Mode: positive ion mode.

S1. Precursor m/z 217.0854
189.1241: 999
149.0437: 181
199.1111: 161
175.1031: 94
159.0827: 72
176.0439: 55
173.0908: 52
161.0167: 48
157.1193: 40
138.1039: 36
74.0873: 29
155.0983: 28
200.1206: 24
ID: The ion is C13H13O3+. A better scan would help confirm this. Some main peaks are unassigned, so the spectrum may be mixed. RT 5.9 min.

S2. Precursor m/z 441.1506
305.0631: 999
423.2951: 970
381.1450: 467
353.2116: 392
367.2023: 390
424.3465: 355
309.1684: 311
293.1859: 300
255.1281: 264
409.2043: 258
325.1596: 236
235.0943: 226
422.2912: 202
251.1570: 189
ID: Ion formula probably C22H26NaO8+. Some main peaks are unassigned, so the spectrum may be mixed. RT 5.8 min.

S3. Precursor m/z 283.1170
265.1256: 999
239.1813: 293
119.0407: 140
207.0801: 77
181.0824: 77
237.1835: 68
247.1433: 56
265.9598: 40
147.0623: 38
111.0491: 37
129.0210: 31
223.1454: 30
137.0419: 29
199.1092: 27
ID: Ion formula probably C14H19O6+. A better scan would help confirm this. Some main peaks are unassigned, so the spectrum may be mixed. RT 5.8 min.

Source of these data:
Organism: Homo sapiens
Acquired on: LTQ Orbitrap Velos
Method: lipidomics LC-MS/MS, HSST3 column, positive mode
Time: 48 h
Treatment: icMERS-CoV infection
Material: primary lung fibroblasts
Data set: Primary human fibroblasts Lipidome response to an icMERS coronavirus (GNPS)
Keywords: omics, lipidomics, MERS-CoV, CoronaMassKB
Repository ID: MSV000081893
